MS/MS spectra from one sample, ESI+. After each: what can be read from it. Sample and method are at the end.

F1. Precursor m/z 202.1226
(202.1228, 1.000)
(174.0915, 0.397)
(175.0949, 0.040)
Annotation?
Tentatively 6-ethoxy-2,4-dimethylquinoline, CCOc1ccc2nc(C)cc(C)c2c1 (C13H15NO, [M+H]+). Likely class: Quinolines and derivatives. tR 3.7 min.
Possible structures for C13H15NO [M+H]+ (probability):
- 6-ethoxy-2,4-dimethylquinoline, CCOc1ccc2nc(C)cc(C)c2c1, p=0.67
- something else, p=0.33
Peaks:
- 202.1228: precursor
- 174.0915: C11H12NO+

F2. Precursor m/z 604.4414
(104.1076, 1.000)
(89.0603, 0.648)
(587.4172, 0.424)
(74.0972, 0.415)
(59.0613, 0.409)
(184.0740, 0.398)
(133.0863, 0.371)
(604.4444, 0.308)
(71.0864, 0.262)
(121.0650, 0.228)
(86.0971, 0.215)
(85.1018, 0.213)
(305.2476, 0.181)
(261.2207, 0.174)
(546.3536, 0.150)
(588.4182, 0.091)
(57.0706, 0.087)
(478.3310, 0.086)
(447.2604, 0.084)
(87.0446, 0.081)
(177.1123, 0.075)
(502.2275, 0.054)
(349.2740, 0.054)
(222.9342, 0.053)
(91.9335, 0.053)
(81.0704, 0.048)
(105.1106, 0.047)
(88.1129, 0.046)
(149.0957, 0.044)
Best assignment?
Losses from the precursor: NH3 to 587.4172. Small ions: 104.1076 C5H14NO+, 89.0603 C4H9O2+, 87.0446 C4H7O2+, 86.0971 C5H12N+, 85.1018 C6H13+, 74.0972 C4H12N+, 71.0864 C5H11+, 59.0613 C2H7N2+, 57.0706 C4H9+. No confident formula. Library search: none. tR 3.8 min.

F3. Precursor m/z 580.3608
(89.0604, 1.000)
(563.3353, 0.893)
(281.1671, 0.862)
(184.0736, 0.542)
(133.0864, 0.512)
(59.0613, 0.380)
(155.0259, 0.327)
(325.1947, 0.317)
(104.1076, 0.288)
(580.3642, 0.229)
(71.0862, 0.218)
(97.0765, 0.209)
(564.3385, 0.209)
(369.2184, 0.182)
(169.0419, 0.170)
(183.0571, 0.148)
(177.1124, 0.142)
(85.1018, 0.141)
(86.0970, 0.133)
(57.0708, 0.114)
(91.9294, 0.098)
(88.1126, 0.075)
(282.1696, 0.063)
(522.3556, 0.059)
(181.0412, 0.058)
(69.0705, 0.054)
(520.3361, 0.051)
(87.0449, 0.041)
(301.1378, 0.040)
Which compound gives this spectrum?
Losses from the precursor: NH3 to 563.3353. Small ions: 104.1076 C5H14NO+, 97.0765 C5H9N2+, 89.0604 C4H9O2+, 88.1126 C5H14N+, 86.0970 C5H12N+, 85.1018 C6H13+, 71.0862 C5H11+, 69.0705 C5H9+, 59.0613 C2H7N2+, 57.0708 C4H9+. No confident formula. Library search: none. tR 3.7 min.

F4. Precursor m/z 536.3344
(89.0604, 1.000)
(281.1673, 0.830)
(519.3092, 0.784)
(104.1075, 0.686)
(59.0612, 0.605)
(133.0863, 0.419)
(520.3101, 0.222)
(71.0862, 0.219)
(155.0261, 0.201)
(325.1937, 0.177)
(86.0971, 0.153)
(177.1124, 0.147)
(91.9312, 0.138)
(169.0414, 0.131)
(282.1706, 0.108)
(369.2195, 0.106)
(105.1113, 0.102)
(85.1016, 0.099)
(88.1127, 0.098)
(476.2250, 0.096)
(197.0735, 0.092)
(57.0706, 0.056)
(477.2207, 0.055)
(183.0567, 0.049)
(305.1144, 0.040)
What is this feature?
Ion formula probably C24H52NNaO8P+. This ion alone may not settle the call. tR 3.8 min.
Peaks:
- 519.3092: C24H49NaO8P+
- 305.1144: C11H23NaO6P+
- 177.1124: C8H17O4+
- 133.0863: C6H13O3+
- 104.1075: C5H14NO+
- 89.0604: C4H9O2+
- 88.1127: C5H14N+
- 86.0971: C5H12N+
- 85.1016: C6H13+
- 71.0862: C5H11+
- 57.0706: C4H9+

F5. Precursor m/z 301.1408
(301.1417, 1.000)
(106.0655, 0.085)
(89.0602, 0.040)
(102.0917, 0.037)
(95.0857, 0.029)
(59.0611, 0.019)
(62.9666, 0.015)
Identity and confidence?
Small ions: 106.0655 C7H8N+, 95.0857 C7H11+, 89.0602 C4H9O2+, 59.0611 C2H7N2+. Formula candidates: C14H17N6O2+, score 0.18; C13H21N2O6+, score 0.12. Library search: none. tR 3.8 min.

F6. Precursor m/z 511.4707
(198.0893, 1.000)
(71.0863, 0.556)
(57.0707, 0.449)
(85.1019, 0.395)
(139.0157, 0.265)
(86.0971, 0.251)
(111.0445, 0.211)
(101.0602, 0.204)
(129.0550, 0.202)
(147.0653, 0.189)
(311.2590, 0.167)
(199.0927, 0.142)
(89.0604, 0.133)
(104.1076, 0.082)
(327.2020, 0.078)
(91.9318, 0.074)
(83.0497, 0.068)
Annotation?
Small ions: 104.1076 C5H14NO+, 89.0604 C4H9O2+, 86.0971 C5H12N+, 85.1019 C6H13+, 71.0863 C5H11+, 57.0707 C4H9+. No confident formula. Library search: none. tR 3.8 min.

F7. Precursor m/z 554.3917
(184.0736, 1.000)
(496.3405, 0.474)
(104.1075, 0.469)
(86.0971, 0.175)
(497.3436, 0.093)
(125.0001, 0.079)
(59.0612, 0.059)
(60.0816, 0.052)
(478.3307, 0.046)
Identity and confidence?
Ion C26H57N3O7P+, likely [M+NH4]+ of C26H53N2O7P; structure open. tR 3.8 min.
Peaks:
- 496.3405: C24H51NO7P+
- 478.3307: C24H49NO6P+
- 125.0001: C2H6O4P+
- 104.1075: C5H14NO+
- 86.0971: C5H12N+
- 60.0816: C3H10N+
- 59.0612: C2H7N2+

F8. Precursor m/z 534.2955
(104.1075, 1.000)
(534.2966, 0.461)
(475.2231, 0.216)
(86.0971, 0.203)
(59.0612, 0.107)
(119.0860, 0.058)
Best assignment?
Likely the lipid LPC 16:0 (C24H50NO7P, [M+K]+). tR 3.8 min.
Peaks:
- 534.2966: precursor
- 475.2231: C21H41KO7P+
- 119.0860: C9H11+
- 104.1075: C5H14NO+
- 86.0971: C5H12N+

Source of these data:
Organism: Homo sapiens
Instrument: Q-Exactive
Preparation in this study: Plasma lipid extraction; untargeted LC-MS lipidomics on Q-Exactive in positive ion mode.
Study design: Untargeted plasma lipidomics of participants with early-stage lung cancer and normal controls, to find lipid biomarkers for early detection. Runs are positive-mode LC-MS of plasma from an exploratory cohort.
Method: positive mode LC-MS, Q-Exactive
Material: plasma
Clinical group: normal control
Study: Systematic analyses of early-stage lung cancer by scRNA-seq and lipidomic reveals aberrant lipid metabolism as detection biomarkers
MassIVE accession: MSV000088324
